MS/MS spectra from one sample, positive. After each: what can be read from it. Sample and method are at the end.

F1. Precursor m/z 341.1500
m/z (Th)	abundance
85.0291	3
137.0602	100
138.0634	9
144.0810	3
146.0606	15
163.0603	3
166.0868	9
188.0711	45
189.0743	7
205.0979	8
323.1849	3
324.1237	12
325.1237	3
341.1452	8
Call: Likely COc1cc(CNC(Cc2c[nH]c3ccccc23)C(=O)O)ccc1O or a close isomer (C19H20N2O4, [M+H]+). Class: Carboxylic acids and derivatives. Elutes at 10.8 min.
Possible structures for C19H20N2O4 [M+H]+ (probability): 0.29 COc1cc(CNC(Cc2c[nH]c3ccccc23)C(=O)O)ccc1O | 0.03 COc1ccc(CNC(Cc2c[nH]c3ccccc23)C(=O)O)cc1O (in silico) | 0.68 something else
Peak assignments: 205.0979 C11H13N2O2+ (C8H8O2 lost) | 188.0711 C11H10NO2+ (C8H11NO2 lost) | 166.0868 C9H12NO2+ (C10H9NO2 lost) | 146.0606 C9H8NO+ (C10H13NO3 lost) | 137.0602 C8H9O2+

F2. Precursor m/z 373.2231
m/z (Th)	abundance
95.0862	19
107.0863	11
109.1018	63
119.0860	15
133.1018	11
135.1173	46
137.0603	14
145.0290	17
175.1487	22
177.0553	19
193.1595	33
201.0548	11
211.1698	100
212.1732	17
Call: Ion C19H33O7+, likely [M+H]+ of C19H32O7; structure open. Class: Fatty Acyls. Elutes at 10.8 min.
Possible structures for C19H32O7 [M+H]+ (probability): 0.12 CC1=CC(=O)CC(C)(C)C1CCC(C)OC1OC(CO)C(O)C(O)C1O | 0.88 something else
Peak assignments: 211.1698 C13H23O2+ (C6H10O5 lost) | 201.0548 C12H9O3+ (C7H24O4 lost) | 193.1595 C13H21O+ (C6H12O6 lost) | 177.0553 C10H9O3+ (C9H24O4 lost) | 175.1487 C13H19+ (C6H14O7 lost) | 145.0290 C9H5O2+ | 137.0603 C8H9O2+ | 135.1173 C10H15+ | 133.1018 C10H13+ | 119.0860 C9H11+ | 109.1018 C8H13+ | 107.0863 C8H11+ | 95.0862 C7H11+

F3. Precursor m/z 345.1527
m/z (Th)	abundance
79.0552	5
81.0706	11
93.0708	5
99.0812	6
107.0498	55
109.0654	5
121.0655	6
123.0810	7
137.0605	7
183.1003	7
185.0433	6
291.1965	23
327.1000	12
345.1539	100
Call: Ion C14H26NaO8+, likely [M+Na]+ of C14H26O8; structure open. Elutes at 10.8 min.
Peak assignments: 345.1539 precursor | 185.0433 C6H10NaO5+ (C8H16O3 lost) | 183.1003 C8H16NaO3+ (C6H10O5 lost) | 137.0605 C8H9O2+ | 123.0810 C8H11O+ | 121.0655 C8H9O+ | 109.0654 C7H9O+ | 107.0498 C7H7O+ | 99.0812 C6H11O+ | 93.0708 C7H9+ | 81.0706 C6H9+ | 79.0552 C6H7+

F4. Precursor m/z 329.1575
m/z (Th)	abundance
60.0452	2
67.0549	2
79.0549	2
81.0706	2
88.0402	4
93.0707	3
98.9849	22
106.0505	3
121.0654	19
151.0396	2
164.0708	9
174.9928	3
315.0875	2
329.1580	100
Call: Best ion formula, uncertain: C14H26NaO7+. Elutes at 10.9 min.
Peak assignments: 329.1580 precursor | 151.0396 C8H7O3+ (C6H19NaO4 lost) | 121.0654 C8H9O+ | 93.0707 C7H9+ | 81.0706 C6H9+ | 79.0549 C6H7+ | 67.0549 C5H7+

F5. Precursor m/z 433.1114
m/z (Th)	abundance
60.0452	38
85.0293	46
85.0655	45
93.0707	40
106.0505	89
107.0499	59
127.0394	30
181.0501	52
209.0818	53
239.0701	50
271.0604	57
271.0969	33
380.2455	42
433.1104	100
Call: Neutral losses: C6H10O5 to 271.0604. Small ions: 127.0394 C6H7O3+, 107.0499 C7H7O+, 106.0505 C3H8NO3+, 93.0707 C7H9+, 85.0655 C5H9O+, 85.0293 C4H5O2+. No confident formula. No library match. Elutes at 10.9 min.

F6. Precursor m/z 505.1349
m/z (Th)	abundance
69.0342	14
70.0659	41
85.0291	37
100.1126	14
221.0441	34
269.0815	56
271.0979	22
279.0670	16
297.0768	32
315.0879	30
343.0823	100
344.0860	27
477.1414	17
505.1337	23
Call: Neutral losses: CO to 477.1414, C6H10O5 to 343.0823. Small ions: 100.1126 C6H14N+, 85.0291 C4H5O2+, 70.0659 C4H8N+, 69.0342 C4H5O+. No confident formula. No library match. Elutes at 10.9 min.

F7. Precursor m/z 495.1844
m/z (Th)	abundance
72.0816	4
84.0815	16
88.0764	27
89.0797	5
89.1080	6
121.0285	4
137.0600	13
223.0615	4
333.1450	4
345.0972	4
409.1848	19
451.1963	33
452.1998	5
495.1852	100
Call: Neutral losses: CO2 to 451.1963, C3H2O3 to 409.1848. Small ions: 89.1080 C4H13N2+, 88.0764 C4H10NO+, 84.0815 C5H10N+, 72.0816 C4H10N+. No confident formula. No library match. Elutes at 10.9 min.

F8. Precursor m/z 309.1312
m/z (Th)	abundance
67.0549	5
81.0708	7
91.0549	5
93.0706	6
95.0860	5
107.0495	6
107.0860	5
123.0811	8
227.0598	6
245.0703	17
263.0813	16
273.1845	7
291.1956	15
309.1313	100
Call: Ion C14H22NaO6+, likely [M+Na]+ of C14H22O6; structure open. Elutes at 10.9 min.
Peak assignments: 309.1313 precursor | 123.0811 C8H11O+ (C6H11NaO5 lost) | 107.0860 C8H11+ | 107.0495 C7H7O+ | 95.0860 C7H11+ | 93.0706 C7H9+ | 91.0549 C7H7+ | 81.0708 C6H9+ | 67.0549 C5H7+

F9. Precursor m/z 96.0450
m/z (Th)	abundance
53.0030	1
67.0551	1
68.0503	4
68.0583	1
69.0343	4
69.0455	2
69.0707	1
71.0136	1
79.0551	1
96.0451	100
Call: Neutral losses: HCN to 69.0343, CO to 68.0503. Small ions: 69.0343 C4H5O+. No confident formula. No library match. Elutes at 10.8 min.

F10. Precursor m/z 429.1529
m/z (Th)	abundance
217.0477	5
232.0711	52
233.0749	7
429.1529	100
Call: Tentatively COc1cc(C(O)C(CO)Oc2c(OC)cc(C=CCO)cc2OC)ccc1O (C21H26O8, [M+Na]+). Elutes at 10.8 min.
Possible structures for C21H26O8 [M+Na]+ (probability): 0.60 COc1cc(C(O)C(CO)Oc2c(OC)cc(C=CCO)cc2OC)ccc1O | 0.04 COc1ccc(C(O)C(CO)Oc2c(OC)cc(C=CCO)cc2OC)cc1O | 0.36 something else
Peak assignments: 429.1529 precursor | 232.0711 C11H13NaO4+• | 217.0477 C10H10NaO4+

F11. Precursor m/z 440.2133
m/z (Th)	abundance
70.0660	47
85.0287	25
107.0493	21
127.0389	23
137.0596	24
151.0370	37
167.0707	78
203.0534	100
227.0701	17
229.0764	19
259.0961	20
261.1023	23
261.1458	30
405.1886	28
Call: Small ions: 107.0493 C7H7O+, 85.0287 C4H5O2+. No confident formula. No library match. Elutes at 10.8 min.

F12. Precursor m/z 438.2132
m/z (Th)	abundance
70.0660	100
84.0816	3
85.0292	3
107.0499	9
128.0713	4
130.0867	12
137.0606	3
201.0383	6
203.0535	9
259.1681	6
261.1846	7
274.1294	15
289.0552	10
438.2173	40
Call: Small ions: 130.0867 C6H12NO2+, 107.0499 C7H7O+, 70.0660 C4H8N+. No confident formula. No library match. Elutes at 10.8 min.

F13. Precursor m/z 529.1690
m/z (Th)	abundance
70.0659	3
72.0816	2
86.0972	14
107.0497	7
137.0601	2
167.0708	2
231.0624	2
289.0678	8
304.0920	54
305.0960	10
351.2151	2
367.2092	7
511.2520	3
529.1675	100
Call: Small ions: 107.0497 C7H7O+, 86.0972 C5H12N+. No confident formula. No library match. Elutes at 10.9 min.

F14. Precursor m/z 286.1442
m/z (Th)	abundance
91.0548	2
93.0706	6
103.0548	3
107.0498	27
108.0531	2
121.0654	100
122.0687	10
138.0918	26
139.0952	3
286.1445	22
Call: [M+H]+ of C17H19NO3, probably 3-(4-hydroxyphenyl)-N-[2-(4-hydroxyphenyl)ethyl]propanamide, O=C(CCc1ccc(O)cc1)NCCc1ccc(O)cc1. Class: Phenols. Elutes at 10.9 min.
Possible structures for C17H19NO3 [M+H]+ (probability): 0.72 3-(4-hydroxyphenyl)-N-[2-(4-hydroxyphenyl)ethyl]propanamide, O=C(CCc1ccc(O)cc1)NCCc1ccc(O)cc1 | 0.28 something else
Peak assignments: 286.1445 precursor | 138.0918 C8H12NO+ (C9H8O2 lost) | 121.0654 C8H9O+ (C9H11NO2 lost) | 107.0498 C7H7O+ hydroxybenzyl | 93.0706 C7H9+ (C10H11NO3 lost)

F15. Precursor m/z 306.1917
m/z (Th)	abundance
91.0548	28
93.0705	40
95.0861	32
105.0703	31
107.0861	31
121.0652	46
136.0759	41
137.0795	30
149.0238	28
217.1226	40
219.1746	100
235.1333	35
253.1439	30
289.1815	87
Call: Best ion formula, uncertain: C14H28NO6+. Elutes at 10.8 min.
Peak assignments: 235.1333 C14H19O3+ (H9NO3 lost) | 217.1226 C14H17O2+ (H11NO4 lost) | 149.0238 C8H5O3+ (C6H23NO3 lost) | 121.0652 C8H9O+ (C6H19NO5 lost) | 107.0861 C8H11+ (C6H17NO6 lost) | 105.0703 C8H9+ | 95.0861 C7H11+ | 93.0705 C7H9+ | 91.0548 C7H7+

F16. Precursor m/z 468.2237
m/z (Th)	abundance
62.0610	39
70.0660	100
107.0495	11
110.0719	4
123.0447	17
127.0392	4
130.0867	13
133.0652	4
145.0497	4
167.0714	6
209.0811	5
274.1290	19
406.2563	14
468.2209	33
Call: Small ions: 167.0714 C9H11O3+, 130.0867 C6H12NO2+, 123.0447 C7H7O2+, 107.0495 C7H7O+, 70.0660 C4H8N+. No confident formula. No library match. Elutes at 10.9 min.

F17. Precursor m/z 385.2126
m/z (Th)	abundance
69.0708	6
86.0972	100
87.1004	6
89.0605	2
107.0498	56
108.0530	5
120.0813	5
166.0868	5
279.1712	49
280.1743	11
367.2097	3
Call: Candidate ion formulas, none certain: C22H29N2O4+, score 0.85. Top candidate: [M+H]+ of C22H28N2O4. If C22H29N2O4+: assigned ions: 279.1712 C15H23N2O3+, 166.0868 C9H12NO2+, 120.0813 C8H10N+, 107.0498 C7H7O+, 86.0972 C5H12N+, 69.0708 C5H9+. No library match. Elutes at 10.8 min.

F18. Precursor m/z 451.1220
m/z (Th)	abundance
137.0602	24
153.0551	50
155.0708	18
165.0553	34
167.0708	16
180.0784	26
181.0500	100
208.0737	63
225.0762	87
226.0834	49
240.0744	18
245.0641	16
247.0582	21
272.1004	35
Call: Small ions: 155.0708 C8H11O3+, 153.0551 C8H9O3+. No confident formula. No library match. Elutes at 10.8 min.

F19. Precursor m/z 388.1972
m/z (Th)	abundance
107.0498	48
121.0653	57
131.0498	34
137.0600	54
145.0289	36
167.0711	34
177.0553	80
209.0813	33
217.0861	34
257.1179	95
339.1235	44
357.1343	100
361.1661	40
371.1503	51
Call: Reads as calcium adduct ion (CaC18H36O4S+). Elutes at 10.9 min.

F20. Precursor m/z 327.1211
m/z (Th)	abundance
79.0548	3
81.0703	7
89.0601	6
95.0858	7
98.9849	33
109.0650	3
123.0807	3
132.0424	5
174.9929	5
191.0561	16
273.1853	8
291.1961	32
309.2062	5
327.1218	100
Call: Small ions: 123.0807 C8H11O+, 109.0650 C7H9O+, 95.0858 C7H11+, 89.0601 C4H9O2+, 81.0703 C6H9+, 79.0548 C6H7+. No confident formula. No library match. Elutes at 10.8 min.

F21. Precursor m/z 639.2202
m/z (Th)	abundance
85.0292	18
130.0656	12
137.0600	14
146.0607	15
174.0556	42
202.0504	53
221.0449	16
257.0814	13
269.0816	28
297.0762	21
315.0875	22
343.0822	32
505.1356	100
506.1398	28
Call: Small ions: 130.0656 C9H8N+, 85.0292 C4H5O2+. No confident formula. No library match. Elutes at 10.8 min.

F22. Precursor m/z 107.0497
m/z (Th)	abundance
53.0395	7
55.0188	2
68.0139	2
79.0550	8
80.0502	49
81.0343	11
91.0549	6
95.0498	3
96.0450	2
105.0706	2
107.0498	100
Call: Composition C7H7O+; not identified further. Elutes at 10.8 min.

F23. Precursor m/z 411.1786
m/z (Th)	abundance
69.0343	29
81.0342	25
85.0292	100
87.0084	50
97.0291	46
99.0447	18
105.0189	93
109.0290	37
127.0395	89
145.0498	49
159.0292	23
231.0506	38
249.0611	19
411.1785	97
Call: Small ions: 127.0395 C6H7O3+, 109.0290 C6H5O2+, 105.0189 C3H5O4+, 99.0447 C5H7O2+, 97.0291 C5H5O2+, 87.0084 C3H3O3+, 85.0292 C4H5O2+, 81.0342 C5H5O+, 69.0343 C4H5O+. No confident formula. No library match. Elutes at 10.8 min.

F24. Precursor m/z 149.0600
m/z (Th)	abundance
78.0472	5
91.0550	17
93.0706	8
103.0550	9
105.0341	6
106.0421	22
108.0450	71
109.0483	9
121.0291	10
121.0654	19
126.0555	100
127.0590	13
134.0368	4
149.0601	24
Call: Composition C9H9O2+; not identified further. Much of the strong signal is not assigned to this ion. Elutes at 10.9 min.

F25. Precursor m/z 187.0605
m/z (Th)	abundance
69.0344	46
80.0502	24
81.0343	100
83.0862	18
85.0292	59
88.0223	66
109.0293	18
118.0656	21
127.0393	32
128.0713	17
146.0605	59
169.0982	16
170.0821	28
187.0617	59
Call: Composition C8H11O5+; not identified further. Elutes at 10.8 min.

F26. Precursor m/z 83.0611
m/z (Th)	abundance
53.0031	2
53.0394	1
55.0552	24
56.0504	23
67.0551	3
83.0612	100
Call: Best ion formula, uncertain: C4H7N2+. Elutes at 10.8 min.

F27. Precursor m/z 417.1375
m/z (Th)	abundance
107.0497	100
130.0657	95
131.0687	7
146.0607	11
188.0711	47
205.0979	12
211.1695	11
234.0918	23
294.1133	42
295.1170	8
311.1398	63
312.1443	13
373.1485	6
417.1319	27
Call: Best ion formula, uncertain: C16H26NaO11+. Another ion of the same compound would help confirm this. Elutes at 10.9 min.

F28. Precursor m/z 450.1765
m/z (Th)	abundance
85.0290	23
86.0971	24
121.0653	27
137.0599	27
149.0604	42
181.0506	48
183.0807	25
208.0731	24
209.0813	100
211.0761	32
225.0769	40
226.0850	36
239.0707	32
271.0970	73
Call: Best ion formula, uncertain: C22H28NO9+. Elutes at 10.8 min.
Peak assignments: 239.0707 C15H11O3+ | 226.0850 C11H14O5+• | 225.0769 C11H13O5+ | 211.0761 C14H11O2+ | 209.0813 C11H13O4+ | 183.0807 C13H11O+ | 181.0506 C9H9O4+ | 149.0604 C9H9O2+ | 137.0599 C8H9O2+ | 121.0653 C8H9O+ | 85.0290 C4H5O2+

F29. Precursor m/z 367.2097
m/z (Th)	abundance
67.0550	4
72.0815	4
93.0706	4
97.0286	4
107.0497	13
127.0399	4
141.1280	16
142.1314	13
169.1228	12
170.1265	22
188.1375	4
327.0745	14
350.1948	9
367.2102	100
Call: Small ions: 169.1228 C10H17O2+, 141.1280 C9H17O+, 127.0399 C6H7O3+, 107.0497 C7H7O+, 97.0286 C5H5O2+, 93.0706 C7H9+, 72.0815 C4H10N+, 67.0550 C5H7+. No confident formula. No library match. Elutes at 10.9 min.

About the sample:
Sample origin: Cyrtopodium glutiniferum
Acquired on: Q Exactive Plus
Preparation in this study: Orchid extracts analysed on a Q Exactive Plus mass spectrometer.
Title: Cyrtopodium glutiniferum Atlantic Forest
